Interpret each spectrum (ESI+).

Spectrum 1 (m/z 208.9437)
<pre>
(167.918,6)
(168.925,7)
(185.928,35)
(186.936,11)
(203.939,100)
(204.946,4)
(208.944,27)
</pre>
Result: Reads as inorganic or metal-containing ion. RT = 0.5 min

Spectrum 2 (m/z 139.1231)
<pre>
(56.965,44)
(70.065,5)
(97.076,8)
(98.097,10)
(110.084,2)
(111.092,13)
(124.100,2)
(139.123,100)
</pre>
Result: Composition C8H15N2+; not identified further. This scan alone may not settle the call. RT = 0.5 min

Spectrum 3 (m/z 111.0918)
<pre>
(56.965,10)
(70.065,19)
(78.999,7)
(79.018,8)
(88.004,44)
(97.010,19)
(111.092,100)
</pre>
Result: Ion formula probably C6H11N2+. RT = 0.5 min

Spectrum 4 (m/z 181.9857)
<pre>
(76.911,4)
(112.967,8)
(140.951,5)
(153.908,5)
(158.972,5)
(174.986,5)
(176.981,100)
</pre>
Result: Reads as inorganic or metal-containing ion. RT = 0.6 min

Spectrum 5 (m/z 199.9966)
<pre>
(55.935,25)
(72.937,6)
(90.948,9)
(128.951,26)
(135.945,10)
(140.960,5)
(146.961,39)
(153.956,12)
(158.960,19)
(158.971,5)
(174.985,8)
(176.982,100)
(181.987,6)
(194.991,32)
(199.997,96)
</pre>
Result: Reads as inorganic or metal-containing ion. RT = 0.9 min

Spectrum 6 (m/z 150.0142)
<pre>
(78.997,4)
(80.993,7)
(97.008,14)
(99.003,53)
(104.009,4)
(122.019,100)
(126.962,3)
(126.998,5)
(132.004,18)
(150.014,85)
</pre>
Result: Precursor loses H2O to 132.004, CO to 122.019. Formula: undetermined. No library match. RT = 0.9 min

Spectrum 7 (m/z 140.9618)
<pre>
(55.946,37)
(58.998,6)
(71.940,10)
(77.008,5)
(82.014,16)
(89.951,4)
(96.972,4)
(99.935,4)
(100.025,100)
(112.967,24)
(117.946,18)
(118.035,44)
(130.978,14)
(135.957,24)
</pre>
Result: Reads as inorganic or metal-containing ion. This scan alone may not settle the call. RT = 1.0 min

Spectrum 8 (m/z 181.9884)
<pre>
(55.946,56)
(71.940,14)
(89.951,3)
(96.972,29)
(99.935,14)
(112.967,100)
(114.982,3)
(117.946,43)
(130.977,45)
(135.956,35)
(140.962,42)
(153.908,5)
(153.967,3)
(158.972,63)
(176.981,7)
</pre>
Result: Reads as inorganic or metal-containing ion. RT = 1.0 min

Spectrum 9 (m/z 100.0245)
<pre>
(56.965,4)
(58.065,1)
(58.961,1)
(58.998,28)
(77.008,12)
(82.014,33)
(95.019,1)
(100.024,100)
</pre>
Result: Probably not a sample metabolite as such: magnesium adduct ion, MgC2H6NO2+. This scan alone may not settle the call. RT = 1.1 min

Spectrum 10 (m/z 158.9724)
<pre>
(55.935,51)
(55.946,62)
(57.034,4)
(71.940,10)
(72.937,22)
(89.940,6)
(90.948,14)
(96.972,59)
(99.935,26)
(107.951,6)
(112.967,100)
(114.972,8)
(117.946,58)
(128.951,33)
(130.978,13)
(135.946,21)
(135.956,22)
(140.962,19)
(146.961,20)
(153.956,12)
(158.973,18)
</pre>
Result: Reads as inorganic or metal-containing ion. RT = 1.1 min

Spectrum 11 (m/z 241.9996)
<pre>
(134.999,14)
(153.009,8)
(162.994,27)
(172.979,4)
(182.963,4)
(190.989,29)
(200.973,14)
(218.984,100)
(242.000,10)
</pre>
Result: Reads as inorganic or metal-containing ion. RT = 1.1 min

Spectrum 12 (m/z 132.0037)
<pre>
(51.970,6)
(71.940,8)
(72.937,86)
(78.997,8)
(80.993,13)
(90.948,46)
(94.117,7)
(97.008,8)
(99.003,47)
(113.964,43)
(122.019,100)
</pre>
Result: Reads as inorganic or metal-containing ion. RT = 1.1 min

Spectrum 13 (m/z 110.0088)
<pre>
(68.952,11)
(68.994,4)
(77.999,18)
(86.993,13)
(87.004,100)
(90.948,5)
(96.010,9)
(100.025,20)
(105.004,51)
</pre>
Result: Probably not a sample metabolite as such: magnesium adduct ion, MgC3H4NO2+. RT = 1.2 min

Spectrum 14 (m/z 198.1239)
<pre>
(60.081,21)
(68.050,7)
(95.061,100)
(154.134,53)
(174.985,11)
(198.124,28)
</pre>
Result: Likely Hercynine, C[N+](C)(C)C(Cc1cnc[nH]1)C(=O)[O-] (C9H15N3O2, [M+H]+). Likely class: Carboxylic acids and derivatives. RT = 1.2 min.
Peaks:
198.124 C9H16N3O2+ precursor
154.134 C8H16N3+ loss of CO2
95.061 C5H7N2+
68.050 C4H6N+
60.081 C3H10N+ protonated trimethylamine
Chance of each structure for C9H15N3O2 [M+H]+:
71% Hercynine, C[N+](C)(C)C(Cc1cnc[nH]1)C(=O)[O-]
29% other

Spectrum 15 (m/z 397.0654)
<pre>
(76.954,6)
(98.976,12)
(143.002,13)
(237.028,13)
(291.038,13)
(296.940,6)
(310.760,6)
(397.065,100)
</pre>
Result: Probably not a sample metabolite as such: calcium adduct ion, CaC12H21O12+. RT = 1.3 min

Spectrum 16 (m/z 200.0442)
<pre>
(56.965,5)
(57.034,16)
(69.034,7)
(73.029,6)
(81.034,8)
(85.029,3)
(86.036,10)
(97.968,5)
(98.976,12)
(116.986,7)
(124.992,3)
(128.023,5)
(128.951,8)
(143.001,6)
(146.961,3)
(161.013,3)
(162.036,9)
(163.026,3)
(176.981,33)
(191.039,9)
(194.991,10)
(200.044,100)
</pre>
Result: Fragments with one fitting formula: 81.034 C5H5O+, 69.034 C4H5O+, 57.034 C3H5O+. Formula: undetermined. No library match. RT = 1.3 min

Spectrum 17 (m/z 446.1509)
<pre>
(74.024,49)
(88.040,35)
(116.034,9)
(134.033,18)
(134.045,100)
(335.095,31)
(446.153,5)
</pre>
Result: Fragments with one fitting formula: 116.034 C4H6NO3+, 88.040 C3H6NO2+, 74.024 C2H4NO2+. Tentative formulas, best first: C23H25N3NaO3S+ (score 0.21, explains 90%). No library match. RT = 1.3 min

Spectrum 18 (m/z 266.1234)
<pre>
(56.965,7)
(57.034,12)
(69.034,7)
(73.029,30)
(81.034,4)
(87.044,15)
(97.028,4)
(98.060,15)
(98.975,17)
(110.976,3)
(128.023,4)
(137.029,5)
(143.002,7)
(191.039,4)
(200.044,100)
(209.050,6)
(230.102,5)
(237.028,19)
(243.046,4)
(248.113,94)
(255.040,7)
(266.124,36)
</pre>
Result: Likely formula C10H19NO7 ([M+H]+, ion C10H20NO7+). RT = 1.3 min.
Peaks:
266.124 C10H20NO7+ precursor
248.113 C10H18NO6+ loss of H2O
230.102 C10H16NO5+ loss of 2 H2O
98.060 C5H8NO+
87.044 C4H7O2+
81.034 C5H5O+
73.029 C3H5O2+
69.034 C4H5O+
57.034 C3H5O+
Chance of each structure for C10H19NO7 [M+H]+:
33% O=C(O)CCCNCC1(O)OCC(O)C(O)C1O
14% 1-[(3-carboxypropyl)amino]-1-deoxy-fructofuranose, O=C(O)CCCNCC1(O)OC(CO)C(O)C1O
4% OC1CNC(COC2OCC(O)C(O)C2O)C1O
49% other

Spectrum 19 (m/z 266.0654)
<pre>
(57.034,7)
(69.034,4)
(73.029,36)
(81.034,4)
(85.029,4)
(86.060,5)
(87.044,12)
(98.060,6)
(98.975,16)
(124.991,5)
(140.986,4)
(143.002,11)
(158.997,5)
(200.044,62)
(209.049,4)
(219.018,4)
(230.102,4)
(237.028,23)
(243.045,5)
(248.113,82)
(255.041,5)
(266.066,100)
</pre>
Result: Fragments with one fitting formula: 98.060 C5H8NO+, 87.044 C4H7O2+, 86.060 C4H8NO+, 81.034 C5H5O+, 73.029 C3H5O2+, 57.034 C3H5O+. Formula: undetermined. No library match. RT = 1.3 min

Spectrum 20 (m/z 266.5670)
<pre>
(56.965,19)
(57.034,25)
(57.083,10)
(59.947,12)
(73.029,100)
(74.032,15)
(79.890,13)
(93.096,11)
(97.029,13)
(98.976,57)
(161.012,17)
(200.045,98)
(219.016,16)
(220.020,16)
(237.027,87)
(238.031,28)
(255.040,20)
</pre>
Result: Fragments with one fitting formula: 57.034 C3H5O+. Formula: undetermined. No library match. RT = 1.3 min

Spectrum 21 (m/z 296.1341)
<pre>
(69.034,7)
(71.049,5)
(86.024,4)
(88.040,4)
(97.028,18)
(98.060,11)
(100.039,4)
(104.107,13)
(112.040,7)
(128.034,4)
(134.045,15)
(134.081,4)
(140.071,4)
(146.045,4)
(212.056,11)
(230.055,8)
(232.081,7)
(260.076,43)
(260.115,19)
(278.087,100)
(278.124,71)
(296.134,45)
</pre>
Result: Ion formula probably C11H22NO8+. Another ion of the same compound would help confirm this. RT = 1.4 min

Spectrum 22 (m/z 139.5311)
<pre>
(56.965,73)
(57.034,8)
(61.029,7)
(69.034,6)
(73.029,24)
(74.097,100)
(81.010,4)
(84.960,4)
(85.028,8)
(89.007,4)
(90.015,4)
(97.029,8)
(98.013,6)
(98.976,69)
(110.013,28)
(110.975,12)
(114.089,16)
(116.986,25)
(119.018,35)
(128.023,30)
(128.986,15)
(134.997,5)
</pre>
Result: Formula: undetermined. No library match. RT = 1.4 min

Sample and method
Organism: Camellia sinensis
MS platform: Thermo Q-Exactive Focus
Sample metadata: time: 1 years storage; factory: Hunan Baishaxi Tea Factory Co. Ltd; material: dark tea leaves; treatment: Dark brick tea
Title: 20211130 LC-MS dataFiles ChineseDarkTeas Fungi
